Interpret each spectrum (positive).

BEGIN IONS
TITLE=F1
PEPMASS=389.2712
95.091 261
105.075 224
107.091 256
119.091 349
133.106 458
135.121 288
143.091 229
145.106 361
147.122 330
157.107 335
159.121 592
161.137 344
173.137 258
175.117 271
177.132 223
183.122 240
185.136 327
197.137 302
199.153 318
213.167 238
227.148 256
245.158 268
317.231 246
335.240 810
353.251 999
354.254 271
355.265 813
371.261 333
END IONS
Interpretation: Tentatively CC(CCC(=O)O)C1CCC2C3C(=O)C(O)C4CC(O)CCC4(C)C3CCC12C or a related isomer (C24H38O5, [M+H-H2O]+). Much of the strong signal is not assigned to this ion. Retention 5.1 min.

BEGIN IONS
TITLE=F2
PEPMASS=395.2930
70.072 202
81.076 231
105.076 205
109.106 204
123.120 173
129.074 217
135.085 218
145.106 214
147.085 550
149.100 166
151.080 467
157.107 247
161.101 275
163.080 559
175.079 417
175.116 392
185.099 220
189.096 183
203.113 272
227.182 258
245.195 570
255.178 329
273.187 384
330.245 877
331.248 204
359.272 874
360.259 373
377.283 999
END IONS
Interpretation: Precursor loses H2O to 377.283, 2 H2O to 359.272. Retention 4.9 min.

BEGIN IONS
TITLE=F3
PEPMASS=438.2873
85.034 447
103.080 144
109.106 70
111.050 43
120.084 42
123.049 854
124.050 90
131.075 577
137.064 100
144.104 102 C7H14NO2+
145.105 57
150.065 43
159.120 60
163.080 110
171.124 57
201.165 62 C15H21+
241.197 44 C18H25+
249.189 300 C16H25O2+
277.184 807 C17H25O3+
278.188 145
281.230 43 C21H29+
295.192 42 C17H27O4+
379.215 187 C21H31O6+ loss of C3H9N
380.218 71
381.223 50
381.322 81
419.240 45
438.286 999 precursor
END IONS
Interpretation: Likely formula C24H39NO6 ([M+H]+, ion C24H40NO6+). A better scan would help confirm this. Estimated probability 0.71. Retention 4.8 min.
Possible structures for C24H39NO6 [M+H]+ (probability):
C[N+](C)(C)CC(CC(=O)[O-])OC(=O)CCCCCCCCCCc1ccc(O)c(O)c1 (in silico): 0.07
C[N+](C)(C)CC(CC(=O)[O-])OC(=O)CCCCCCCCCCc1cc(O)cc(O)c1 (in silico): 0.03
none of these: 0.90

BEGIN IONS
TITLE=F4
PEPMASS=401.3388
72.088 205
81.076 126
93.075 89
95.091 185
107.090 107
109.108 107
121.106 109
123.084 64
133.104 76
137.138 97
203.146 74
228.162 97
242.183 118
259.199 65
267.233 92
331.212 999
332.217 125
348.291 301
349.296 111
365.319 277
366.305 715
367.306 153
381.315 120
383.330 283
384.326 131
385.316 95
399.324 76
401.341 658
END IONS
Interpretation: Likely formula C22H44N2O4 ([M+H]+, ion C22H45N2O4+). Retention 4.7 min.

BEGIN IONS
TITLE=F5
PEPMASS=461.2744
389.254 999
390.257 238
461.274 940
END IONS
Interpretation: Likely formula C21H42O9 ([M+Na]+, ion C21H42NaO9+). Estimated probability 0.78. Retention 4.8 min.
Possible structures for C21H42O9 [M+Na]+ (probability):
CC(O)COC(C)COC(C)COC(C)COC(C)COC(C)COCCC(=O)O: 0.24
CC(O)COC(C)COC(C)COC(C)COC(C)COC(C)COC(C)C(=O)O (in silico): 0.11
none of these: 0.65

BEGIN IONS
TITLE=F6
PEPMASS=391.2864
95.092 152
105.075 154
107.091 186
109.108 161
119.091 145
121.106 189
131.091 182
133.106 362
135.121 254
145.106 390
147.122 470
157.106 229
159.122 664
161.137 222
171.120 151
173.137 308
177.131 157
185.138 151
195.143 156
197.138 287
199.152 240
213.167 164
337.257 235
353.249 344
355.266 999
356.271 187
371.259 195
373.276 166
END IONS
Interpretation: Ion formula C24H39O4+; adduct and structure open. A better scan would help confirm this. Much of the strong signal is not assigned to this ion. Retention 5.3 min.

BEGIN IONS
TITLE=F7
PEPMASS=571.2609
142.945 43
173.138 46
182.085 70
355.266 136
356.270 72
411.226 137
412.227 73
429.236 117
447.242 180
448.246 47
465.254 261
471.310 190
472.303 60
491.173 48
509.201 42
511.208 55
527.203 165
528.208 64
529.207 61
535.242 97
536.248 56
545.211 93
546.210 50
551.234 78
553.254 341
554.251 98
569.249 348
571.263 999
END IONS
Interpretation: Precursor loses H2O to 553.254, 2 H2O to 535.242. Tentative formulas, best first: C28H45O8P2+ (81% of fragment height). Top candidate: [M+H]+ of C28H44O8P2. If C28H45O8P2+: main product ions: 553.254 C28H43O7P2+, 535.242 C28H41O6P2+, 527.203 C25H37O8P2+, 511.208 C25H37O7P2+, 491.173 C25H33O6P2+, 429.236 C22H39O4P2+, 411.226 C22H37O3P2+. Retention 5.0 min.

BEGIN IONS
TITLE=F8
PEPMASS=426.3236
119.091 50
121.108 53
133.107 51
145.105 71
147.123 106
157.106 45
159.122 67
161.137 46
173.135 40 C13H17+
185.138 52
199.150 41 C15H19+
213.167 69 C16H21+
227.150 48
227.185 43
245.155 84
247.175 55
261.189 58
273.188 61
337.254 43 C24H33O+ loss of H11NO4
355.267 999 C24H35O2+ loss of H9NO3
356.270 271
373.276 114 C24H37O3+ loss of 2 H2O + NH3
374.282 53
393.215 44
411.223 116
END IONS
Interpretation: [M+NH4]+ of C24H40O5; probably cholic acid, CC(CCC(=O)O)C1CCC2C3C(O)CC4CC(O)CCC4(C)C3CC(O)C12C or a near isomer. Class: Steroids and steroid derivatives. A better scan would help confirm this. Estimated probability 0.71. Retention 5.4 min.
Possible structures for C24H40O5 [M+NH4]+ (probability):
cholic acid, CC(CCC(=O)O)C1CCC2C3C(O)CC4CC(O)CCC4(C)C3CC(O)C12C: 0.09
1,3,12-Trihydroxycholan-24-oic acid, CC(CCC(=O)O)C1CCC2C3CCC4CC(O)CC(O)C4(C)C3CC(O)C12C: 0.05
CC(CCC(=O)O)C1CC(O)C2C3CCC4CC(O)CCC4(C)C3C(O)CC12C: 0.03
none of these: 0.83

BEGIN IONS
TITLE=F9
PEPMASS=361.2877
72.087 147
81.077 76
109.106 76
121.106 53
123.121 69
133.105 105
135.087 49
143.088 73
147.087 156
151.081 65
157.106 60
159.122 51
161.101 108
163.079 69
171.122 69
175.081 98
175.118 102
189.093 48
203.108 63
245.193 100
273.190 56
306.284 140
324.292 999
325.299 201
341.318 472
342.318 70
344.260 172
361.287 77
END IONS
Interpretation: Tentative composition C22H37N2O2+. A better scan would help confirm this. Much of the strong signal is not assigned to this ion. Retention 5.1 min.

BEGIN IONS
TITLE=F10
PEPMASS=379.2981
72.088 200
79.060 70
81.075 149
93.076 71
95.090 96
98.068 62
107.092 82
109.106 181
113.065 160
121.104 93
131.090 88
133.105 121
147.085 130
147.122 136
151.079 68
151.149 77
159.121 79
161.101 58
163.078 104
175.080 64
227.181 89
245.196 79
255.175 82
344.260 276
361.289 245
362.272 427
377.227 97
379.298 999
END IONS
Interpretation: Tentative composition C22H39N2O3+. Retention 5.0 min.

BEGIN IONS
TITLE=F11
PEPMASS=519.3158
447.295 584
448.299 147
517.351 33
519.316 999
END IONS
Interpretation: Likely formula C24H48O10 ([M+Na]+, ion C24H48NaO10+). Class: Carboxylic acids and derivatives. Estimated probability 0.85. Retention 5.1 min.
Possible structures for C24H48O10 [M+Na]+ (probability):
CC(O)COC(C)COC(C)COC(C)COC(C)COC(C)COC(C)COCCC(=O)O: 0.22
CC(O)COC(C)COC(C)COC(C)COC(C)COC(C)COC(C)COC(C)C(=O)O (in silico): 0.04
CCCCCCCOCCOCCOCCOCCOCCOCCOCCOCCC(=O)O: 0.03
CC(CO)OCC(C)OCC(C)OCC(C)OCC(C)OCC(C)OCC(C)OCCC(=O)O (in silico): 0.03
none of these: 0.68

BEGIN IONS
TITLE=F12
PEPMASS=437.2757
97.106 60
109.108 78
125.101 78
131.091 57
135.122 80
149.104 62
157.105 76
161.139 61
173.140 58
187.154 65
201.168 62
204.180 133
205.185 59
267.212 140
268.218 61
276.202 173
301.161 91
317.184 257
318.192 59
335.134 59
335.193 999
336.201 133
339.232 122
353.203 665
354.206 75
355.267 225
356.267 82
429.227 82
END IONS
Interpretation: Low-mass fragments fit 173.140 C7H17N4O+, 161.139 C6H17N4O+. Retention 5.4 min.

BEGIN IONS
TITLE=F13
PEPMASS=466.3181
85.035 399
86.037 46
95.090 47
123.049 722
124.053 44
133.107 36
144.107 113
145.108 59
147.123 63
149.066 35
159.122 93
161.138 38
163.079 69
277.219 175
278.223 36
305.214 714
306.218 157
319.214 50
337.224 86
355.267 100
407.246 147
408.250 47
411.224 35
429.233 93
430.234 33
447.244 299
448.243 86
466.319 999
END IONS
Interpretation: Likely formula C26H43NO6 ([M+H]+, ion C26H44NO6+). Retention 5.2 min.

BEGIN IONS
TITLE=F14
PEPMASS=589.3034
299.142 161 C17H19N2O3+
300.147 46
301.158 42
333.185 76
343.167 56 C19H23N2O4+
346.195 90 C22H24N3O+
348.209 206 C22H26N3O+
349.213 42
392.199 122 C23H26N3O3+
393.203 46
405.206 71
406.215 189 C24H28N3O3+
407.219 41
421.238 200
422.240 73
447.217 87 C28H31O5+
464.220 999 C26H30N3O5+
465.227 936 C28H33O6+
466.234 821 C26H32N3O5+
467.238 197
589.304 329 precursor
END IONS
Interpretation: Likely formula C33H40N4O6 ([M+H]+, ion C33H41N4O6+). Class: Tetrapyrroles and derivatives. Estimated probability 0.87. Retention 4.8 min.
Possible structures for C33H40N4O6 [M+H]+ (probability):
CC=C1C(=CC2=NC(=Cc3[nH]c(CC4NC(=O)C(CC)=C4C)c(C)c3CCC(=O)O)C(CCC(=O)O)=C2C)NC(=O)C1C (in silico): 0.13
none of these: 0.87

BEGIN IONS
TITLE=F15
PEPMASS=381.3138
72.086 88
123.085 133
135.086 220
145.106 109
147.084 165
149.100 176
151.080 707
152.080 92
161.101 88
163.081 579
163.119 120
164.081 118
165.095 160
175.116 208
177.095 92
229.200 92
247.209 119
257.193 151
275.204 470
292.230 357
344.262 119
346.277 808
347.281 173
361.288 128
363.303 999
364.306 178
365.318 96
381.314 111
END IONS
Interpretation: Tentative composition C22H41N2O3+. A better scan would help confirm this. Much of the strong signal is not assigned to this ion. Retention 5.3 min.

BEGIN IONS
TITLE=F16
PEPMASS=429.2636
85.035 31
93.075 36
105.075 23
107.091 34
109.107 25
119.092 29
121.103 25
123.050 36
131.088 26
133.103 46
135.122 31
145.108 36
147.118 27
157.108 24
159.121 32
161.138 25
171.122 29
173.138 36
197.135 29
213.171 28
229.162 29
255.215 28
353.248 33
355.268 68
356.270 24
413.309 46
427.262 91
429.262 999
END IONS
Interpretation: Tentative composition C24H38NaO5+. Retention 5.1 min.

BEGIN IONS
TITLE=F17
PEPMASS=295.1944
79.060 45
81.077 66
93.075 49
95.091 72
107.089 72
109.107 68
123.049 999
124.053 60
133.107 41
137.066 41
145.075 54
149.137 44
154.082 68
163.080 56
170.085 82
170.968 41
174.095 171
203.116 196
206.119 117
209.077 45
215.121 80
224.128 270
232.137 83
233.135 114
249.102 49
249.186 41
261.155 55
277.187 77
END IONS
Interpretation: Tentative formulas, best first: C14H31O4S+ (34% of fragment height). Retention 5.5 min.

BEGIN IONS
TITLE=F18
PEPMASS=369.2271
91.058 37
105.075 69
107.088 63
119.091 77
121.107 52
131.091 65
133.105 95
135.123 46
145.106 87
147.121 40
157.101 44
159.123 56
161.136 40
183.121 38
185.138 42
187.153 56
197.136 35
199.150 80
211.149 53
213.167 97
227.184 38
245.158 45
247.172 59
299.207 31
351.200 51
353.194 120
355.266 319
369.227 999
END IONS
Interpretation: Ion formula C18H34NaO6+; adduct and structure open. This ion alone may not settle the call. Retention 4.8 min.

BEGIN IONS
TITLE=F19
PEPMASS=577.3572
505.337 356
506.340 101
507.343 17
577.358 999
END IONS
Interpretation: Likely formula C27H54O11 ([M+Na]+, ion C27H54NaO11+). Class: Organooxygen compounds. This ion alone may not settle the call. Estimated probability 0.85. Retention 5.5 min.

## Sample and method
Mass spectrometer: impact
Run type: pooled QC
Method: LC-MS C18 positive ESI, maXis Impact
